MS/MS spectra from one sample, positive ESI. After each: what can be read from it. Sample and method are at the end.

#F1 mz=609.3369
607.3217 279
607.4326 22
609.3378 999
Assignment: Ion formula probably C34H50NaO8+. This scan alone may not settle the call. Elutes at 605 s.

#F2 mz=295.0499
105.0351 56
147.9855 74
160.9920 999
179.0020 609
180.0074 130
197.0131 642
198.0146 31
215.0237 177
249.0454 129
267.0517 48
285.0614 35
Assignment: Likely metal adduct ion. Elutes at 228 s.

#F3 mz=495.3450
451.3171 97
477.3346 116 C30H46NaO3+ (H2O lost)
493.3306 95
495.3458 999 C30H48NaO4+ precursor
Assignment: Ion formula probably C30H48NaO4+. Elutes at 520 s.

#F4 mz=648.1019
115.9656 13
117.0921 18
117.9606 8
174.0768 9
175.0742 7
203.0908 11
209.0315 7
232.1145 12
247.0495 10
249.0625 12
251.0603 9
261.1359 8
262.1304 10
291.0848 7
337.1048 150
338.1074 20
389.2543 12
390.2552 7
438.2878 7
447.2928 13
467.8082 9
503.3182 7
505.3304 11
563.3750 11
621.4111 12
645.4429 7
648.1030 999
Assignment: Formula candidates: C31H22NO15+ (score 0.23, explains 61%). Elutes at 655 s.

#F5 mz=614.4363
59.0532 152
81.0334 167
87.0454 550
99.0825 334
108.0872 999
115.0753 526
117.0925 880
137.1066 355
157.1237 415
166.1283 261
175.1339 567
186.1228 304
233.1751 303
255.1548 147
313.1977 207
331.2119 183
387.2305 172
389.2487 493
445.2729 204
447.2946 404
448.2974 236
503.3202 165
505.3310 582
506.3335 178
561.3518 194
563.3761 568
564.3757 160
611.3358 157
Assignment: By mass alone: 99.0825 C6H11O+, 87.0454 C4H7O2+. Elutes at 642 s.

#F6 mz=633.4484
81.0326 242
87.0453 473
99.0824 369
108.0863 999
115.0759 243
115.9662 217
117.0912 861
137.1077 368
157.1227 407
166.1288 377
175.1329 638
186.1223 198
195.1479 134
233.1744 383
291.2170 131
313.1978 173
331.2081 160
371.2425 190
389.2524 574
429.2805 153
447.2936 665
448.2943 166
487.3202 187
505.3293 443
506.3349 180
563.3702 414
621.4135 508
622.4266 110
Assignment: By mass alone: 99.0824 C6H11O+, 87.0453 C4H7O2+. Elutes at 661 s.

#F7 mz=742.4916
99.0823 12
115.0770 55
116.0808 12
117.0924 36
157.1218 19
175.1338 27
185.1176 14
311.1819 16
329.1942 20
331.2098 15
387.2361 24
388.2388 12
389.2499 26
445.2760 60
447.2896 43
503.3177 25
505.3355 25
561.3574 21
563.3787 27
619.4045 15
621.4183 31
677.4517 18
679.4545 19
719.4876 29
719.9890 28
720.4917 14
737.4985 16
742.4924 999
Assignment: Formula candidates: C43H68NO9+ (score 0.17, explains 82%). By mass alone: 99.0823 C6H11O+. Elutes at 568 s.

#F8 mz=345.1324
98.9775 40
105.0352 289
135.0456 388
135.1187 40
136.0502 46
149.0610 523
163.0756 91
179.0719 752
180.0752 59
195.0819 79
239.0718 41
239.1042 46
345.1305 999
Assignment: Formula candidates: C17H22NaO6+ (score 0.16, explains 96%); C17H20F3O4+ (score 0.12, explains 96%). By mass alone: 135.1187 C10H15+. Elutes at 298 s.

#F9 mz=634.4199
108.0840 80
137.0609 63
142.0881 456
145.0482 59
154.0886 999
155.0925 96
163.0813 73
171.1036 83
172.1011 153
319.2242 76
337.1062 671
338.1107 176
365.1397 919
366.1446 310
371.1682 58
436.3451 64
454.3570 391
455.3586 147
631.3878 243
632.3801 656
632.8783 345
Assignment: Mass differences fit C6H12O6 to 454.3570. By mass alone: 142.0881 C7H12NO2+. Elutes at 394 s.

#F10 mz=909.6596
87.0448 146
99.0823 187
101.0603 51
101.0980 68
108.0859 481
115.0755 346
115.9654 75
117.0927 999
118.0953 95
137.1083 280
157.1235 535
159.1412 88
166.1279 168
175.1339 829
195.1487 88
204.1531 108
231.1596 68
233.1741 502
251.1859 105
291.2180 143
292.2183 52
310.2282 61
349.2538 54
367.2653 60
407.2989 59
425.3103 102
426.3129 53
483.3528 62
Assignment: By mass alone: 137.1083 C8H13N2+, 101.0980 C6H13O+, 99.0823 C6H11O+, 87.0448 C4H7O2+. Elutes at 649 s.

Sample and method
Organism: Homo sapiens
Mass spectrometer: maXis
Study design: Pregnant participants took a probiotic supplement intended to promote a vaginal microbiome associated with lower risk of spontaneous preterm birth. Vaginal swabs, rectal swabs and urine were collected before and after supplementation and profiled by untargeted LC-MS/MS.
Sample metadata: clinical group: pregnant; treatment: before probiotic supplement; method: C18 RP-UHPLC, positive, Bruker maXis Impact; material: rectal swab
Project: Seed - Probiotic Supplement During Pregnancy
